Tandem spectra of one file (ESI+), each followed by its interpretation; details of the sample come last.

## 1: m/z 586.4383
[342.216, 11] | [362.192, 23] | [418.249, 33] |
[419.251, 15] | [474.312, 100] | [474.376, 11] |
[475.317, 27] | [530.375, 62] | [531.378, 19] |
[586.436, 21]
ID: Losses from the precursor: C4H8 to 530.375. Likely formula C36H60NO3P ([M+H]+, ion C36H61NO3P+). Class: Benzene and substituted derivatives. This scan alone may not settle the call. tR 11.8 min.
Chance of each structure for C36H60NO3P [M+H]+: CCCCN(CCCC)P(=O)(Oc1ccc(C(C)(C)C)cc1C(C)(C)C)Oc1ccc(C(C)(C)C)cc1C(C)(C)C (in silico) (0.09) | CC(C)(C)c1cc(C(C)(C)C)c(OP(N)(=O)Oc2c(C(C)(C)C)cc(C(C)(C)C)cc2C(C)(C)C)c(C(C)(C)C)c1 (in silico) (0.03) | none of these (0.88)

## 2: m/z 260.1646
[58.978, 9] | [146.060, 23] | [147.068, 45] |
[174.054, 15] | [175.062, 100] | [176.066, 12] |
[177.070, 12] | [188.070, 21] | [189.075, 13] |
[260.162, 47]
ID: Tentatively 2-heptyl-3-hydroxy-4(1H)-Quinolone, CCCCCCCc1nc2ccccc2c(O)c1O or a related isomer (C16H21NO2, [M+H]+). This scan alone may not settle the call. tR 12.3 min.
Chance of each structure for C16H21NO2 [M+H]+: 2-heptyl-3-hydroxy-4(1H)-Quinolone, CCCCCCCc1nc2ccccc2c(O)c1O (0.38) | none of these (0.62)

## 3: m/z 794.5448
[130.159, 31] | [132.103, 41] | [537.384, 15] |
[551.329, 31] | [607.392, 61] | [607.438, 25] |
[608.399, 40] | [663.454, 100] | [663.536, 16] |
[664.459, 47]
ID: Low-mass fragments fit 132.103 C6H14NO2+, 130.159 C8H20N+. Formula: undetermined. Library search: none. tR 13.0 min.

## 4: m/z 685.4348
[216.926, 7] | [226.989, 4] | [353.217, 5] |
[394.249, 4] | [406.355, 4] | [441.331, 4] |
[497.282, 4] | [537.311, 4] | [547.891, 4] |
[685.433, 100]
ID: Composition C42H63NaO4P+; not identified further. This ion alone may not settle the call. tR 12.9 min.

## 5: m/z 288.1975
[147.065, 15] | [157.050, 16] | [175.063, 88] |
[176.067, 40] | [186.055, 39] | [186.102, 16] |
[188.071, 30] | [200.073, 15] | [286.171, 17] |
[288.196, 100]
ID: Best ion formula, uncertain: C18H26NO2+. Some main peaks are unassigned, so the spectrum may be mixed. tR 11.8 min.

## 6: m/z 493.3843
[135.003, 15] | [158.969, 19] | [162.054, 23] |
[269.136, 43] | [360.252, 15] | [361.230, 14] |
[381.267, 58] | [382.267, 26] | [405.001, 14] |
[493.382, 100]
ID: Best ion formula, uncertain: C28H54NaO5+. This scan alone may not settle the call. tR 11.4 min.

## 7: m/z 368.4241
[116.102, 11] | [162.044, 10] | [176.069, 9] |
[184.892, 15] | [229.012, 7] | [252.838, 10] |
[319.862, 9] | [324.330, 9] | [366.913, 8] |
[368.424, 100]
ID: Best ion formula, uncertain: C25H54N+. This scan alone may not settle the call. tR 12.0 min.

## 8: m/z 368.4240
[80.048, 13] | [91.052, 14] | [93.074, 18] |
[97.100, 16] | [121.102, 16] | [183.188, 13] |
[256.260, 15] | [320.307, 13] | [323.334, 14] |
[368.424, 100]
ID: Best ion formula, uncertain: C25H54N+. This scan alone may not settle the call. Some main peaks are unassigned, so the spectrum may be mixed. tR 10.7 min.

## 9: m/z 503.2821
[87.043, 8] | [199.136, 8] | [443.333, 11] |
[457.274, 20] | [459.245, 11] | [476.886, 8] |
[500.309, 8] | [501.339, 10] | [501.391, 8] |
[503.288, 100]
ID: Losses from the precursor: CH2O2 to 457.274. Low-mass fragments fit 87.043 C4H7O2+. Formula: undetermined. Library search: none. tR 11.7 min.

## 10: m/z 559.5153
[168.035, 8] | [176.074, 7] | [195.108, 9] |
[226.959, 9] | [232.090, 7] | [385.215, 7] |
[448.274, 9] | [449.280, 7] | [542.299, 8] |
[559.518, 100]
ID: Best ion formula, uncertain: C34H68N2NaO2+. This ion alone may not settle the call. tR 11.1 min.

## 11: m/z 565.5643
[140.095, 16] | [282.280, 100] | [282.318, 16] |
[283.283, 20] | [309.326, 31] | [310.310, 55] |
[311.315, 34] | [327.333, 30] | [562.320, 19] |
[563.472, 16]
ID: Composition C36H73N2O2+; not identified further. This scan alone may not settle the call. tR 10.8 min.

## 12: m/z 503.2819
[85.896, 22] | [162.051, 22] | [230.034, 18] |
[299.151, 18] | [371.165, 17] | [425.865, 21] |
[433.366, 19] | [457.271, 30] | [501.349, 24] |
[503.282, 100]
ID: Best ion formula, uncertain: C21H39N6O8+. This spectrum alone may not be enough to confirm it. tR 12.5 min.

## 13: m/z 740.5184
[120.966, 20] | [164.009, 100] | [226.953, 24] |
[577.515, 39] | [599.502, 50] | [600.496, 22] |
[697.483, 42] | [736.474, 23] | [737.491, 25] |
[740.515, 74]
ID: Likely formula C39H76NO8P ([M+Na]+, ion C39H76NNaO8P+). Class: Glycerophospholipids. tR 13.2 min.

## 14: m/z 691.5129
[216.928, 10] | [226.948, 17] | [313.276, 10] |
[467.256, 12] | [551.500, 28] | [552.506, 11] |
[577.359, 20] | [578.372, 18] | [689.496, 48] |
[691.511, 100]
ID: Formula: undetermined. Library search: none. tR 12.4 min.

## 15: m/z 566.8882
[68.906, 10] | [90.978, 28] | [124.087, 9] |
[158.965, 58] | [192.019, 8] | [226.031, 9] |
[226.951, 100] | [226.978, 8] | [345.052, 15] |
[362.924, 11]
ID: Reads as inorganic or metal-containing ion. This scan alone may not settle the call. tR 13.2 min.

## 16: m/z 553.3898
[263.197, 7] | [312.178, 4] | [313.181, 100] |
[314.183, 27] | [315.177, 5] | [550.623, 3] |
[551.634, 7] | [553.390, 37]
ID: Best ion formula, uncertain: C30H58NaO5S+. tR 10.9 min.
Chance of each structure for C30H58O5S [M+Na]+: Didodecyl 3,3'-sulphinylbispropionate, CCCCCCCCCCCCOC(=O)CC[S+]([O-])CCC(=O)OCCCCCCCCCCCC (0.35) | none of these (0.65)

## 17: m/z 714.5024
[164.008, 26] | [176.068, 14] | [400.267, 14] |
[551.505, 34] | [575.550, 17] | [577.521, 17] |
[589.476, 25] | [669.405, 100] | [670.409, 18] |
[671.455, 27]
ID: Best ion formula, uncertain: C37H74NNaO8P+. tR 11.1 min.

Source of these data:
Species named by the depositors: Homo sapiens
Instrument: maXis
Preparation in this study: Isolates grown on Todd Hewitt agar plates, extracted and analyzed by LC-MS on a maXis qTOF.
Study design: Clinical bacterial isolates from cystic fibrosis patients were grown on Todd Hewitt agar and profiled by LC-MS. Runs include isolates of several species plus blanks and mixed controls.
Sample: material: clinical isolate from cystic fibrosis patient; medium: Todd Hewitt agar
Data set: CF Strains Todd Hewitt Agar
Repository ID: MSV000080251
